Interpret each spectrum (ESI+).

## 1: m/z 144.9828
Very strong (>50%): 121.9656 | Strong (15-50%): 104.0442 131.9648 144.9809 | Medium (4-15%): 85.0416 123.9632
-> Best ion formula, uncertain: C5H2N2NaS+. A better scan would help confirm this. Much of the strong signal is not assigned to this ion. Elutes at 9.6 min.

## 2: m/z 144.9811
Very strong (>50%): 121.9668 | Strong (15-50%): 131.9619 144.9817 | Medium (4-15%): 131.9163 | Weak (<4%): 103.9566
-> Reads as inorganic or metal-containing ion. Elutes at 9.7 min.

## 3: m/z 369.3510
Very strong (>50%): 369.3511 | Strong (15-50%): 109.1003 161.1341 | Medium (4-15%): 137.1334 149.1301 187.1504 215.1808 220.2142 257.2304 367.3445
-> Composition C27H45+; not identified further. A better scan would help confirm this. Elutes at 9.7 min.

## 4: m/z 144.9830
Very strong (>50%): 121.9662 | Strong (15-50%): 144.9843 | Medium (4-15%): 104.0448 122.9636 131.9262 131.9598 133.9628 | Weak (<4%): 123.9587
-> Reads as inorganic or metal-containing ion. Elutes at 9.7 min.

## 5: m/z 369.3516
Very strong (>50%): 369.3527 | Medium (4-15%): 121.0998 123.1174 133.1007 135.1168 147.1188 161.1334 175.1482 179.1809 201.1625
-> Composition C27H45+; not identified further. A better scan would help confirm this. Elutes at 9.7 min.

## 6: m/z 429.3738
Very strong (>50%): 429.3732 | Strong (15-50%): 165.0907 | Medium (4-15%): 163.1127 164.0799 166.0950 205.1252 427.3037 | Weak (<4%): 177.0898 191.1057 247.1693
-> Composition C29H49O2+; not identified further. A better scan would help confirm this. Elutes at 9.7 min.
Fragment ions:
- 163.1127 C11H15O+
- 165.0907 C10H13O2+
- 247.1693 C16H23O2+ (loss of C13H26)
- 429.3732 precursor

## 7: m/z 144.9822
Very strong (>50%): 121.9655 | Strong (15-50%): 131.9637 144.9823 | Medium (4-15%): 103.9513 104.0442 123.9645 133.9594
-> Reads as inorganic or metal-containing ion. Elutes at 9.8 min.

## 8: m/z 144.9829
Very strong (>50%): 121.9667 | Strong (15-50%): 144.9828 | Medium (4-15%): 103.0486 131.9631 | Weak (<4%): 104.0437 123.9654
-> Reads as inorganic or metal-containing ion. Elutes at 9.8 min.

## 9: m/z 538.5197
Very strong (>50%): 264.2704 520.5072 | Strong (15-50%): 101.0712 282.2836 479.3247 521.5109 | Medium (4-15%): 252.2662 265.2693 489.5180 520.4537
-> Composition C34H68NO3+; not identified further. A better scan would help confirm this. Elutes at 9.9 min.

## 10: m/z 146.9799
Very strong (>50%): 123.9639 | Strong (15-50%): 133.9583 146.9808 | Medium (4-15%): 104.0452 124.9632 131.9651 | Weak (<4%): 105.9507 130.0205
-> Reads as inorganic or metal-containing ion. Elutes at 9.9 min.

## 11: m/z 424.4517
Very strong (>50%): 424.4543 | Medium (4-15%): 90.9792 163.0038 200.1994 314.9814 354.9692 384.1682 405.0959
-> Best ion formula, uncertain: C28H58NO+. A better scan would help confirm this. Elutes at 10.0 min.

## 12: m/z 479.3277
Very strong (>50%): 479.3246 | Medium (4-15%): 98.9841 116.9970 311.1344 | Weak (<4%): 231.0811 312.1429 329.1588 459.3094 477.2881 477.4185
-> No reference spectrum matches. No formula scored well. Elutes at 10.0 min.

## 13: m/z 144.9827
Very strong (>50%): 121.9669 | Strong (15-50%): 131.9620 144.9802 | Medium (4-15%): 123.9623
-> Reads as inorganic or metal-containing ion. Elutes at 10.1 min.

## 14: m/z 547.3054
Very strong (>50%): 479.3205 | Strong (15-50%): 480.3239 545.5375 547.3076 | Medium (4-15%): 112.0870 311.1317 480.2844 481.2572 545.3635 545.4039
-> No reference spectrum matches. No formula scored well. Low-mass fragments fit 112.0870 C5H10N3+. Elutes at 10.2 min.

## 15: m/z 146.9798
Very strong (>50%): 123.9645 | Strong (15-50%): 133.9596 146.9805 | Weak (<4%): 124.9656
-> Reads as inorganic or metal-containing ion. Elutes at 10.2 min.

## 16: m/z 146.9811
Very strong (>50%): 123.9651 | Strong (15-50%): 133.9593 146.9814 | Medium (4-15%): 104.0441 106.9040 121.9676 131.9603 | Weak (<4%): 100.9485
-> Reads as inorganic or metal-containing ion. Elutes at 10.3 min.

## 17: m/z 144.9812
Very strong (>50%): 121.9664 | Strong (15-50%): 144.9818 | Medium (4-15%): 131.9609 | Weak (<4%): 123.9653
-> Reads as inorganic or metal-containing ion. Elutes at 10.3 min.

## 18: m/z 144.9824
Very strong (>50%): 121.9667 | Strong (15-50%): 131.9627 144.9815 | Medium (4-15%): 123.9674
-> Reads as inorganic or metal-containing ion. Elutes at 10.3 min.

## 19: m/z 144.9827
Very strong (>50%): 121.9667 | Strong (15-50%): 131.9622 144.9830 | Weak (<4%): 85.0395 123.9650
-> Reads as inorganic or metal-containing ion. Elutes at 10.3 min.

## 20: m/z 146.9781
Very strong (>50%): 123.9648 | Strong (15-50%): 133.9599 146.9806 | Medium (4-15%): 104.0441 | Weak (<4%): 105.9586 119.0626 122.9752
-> Reads as inorganic or metal-containing ion. Elutes at 10.4 min.

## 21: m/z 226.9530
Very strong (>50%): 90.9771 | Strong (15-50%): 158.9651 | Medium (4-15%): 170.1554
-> Reads as inorganic or metal-containing ion. A better scan would help confirm this. Elutes at 10.4 min.

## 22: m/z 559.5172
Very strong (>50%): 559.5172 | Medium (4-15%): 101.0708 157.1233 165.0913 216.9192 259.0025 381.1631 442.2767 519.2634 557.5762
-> Best ion formula, uncertain: C34H68N2NaO2+. This ion alone may not settle the call. Elutes at 10.5 min.

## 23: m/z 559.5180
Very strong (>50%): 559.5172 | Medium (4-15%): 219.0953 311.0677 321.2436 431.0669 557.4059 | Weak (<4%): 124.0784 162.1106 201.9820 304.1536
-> Best ion formula, uncertain: C34H68N2NaO2+. This ion alone may not settle the call. Elutes at 10.5 min.

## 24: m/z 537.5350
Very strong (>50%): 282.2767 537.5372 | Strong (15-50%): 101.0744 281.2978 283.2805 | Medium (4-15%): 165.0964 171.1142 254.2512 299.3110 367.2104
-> Composition C34H69N2O2+; not identified further. A better scan would help confirm this. Elutes at 10.5 min.

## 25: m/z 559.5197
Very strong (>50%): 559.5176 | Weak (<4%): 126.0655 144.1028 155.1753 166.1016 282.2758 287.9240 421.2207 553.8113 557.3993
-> Best ion formula, uncertain: C34H68N2NaO2+. This ion alone may not settle the call. Elutes at 10.5 min.

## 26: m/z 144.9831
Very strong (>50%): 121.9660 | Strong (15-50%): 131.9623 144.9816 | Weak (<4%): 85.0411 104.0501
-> Reads as inorganic or metal-containing ion. Elutes at 10.5 min.

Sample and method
Species: Homo sapiens
Instrument: maXis impact HD
Preparation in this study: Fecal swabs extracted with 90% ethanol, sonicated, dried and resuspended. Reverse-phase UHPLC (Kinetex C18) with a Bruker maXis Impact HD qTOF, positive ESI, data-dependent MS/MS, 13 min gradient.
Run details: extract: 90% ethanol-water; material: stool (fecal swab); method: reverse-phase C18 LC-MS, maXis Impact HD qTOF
Title: American Gut Phase 1 - Metabolomics
Keywords: human, stool, fecal, metabolome
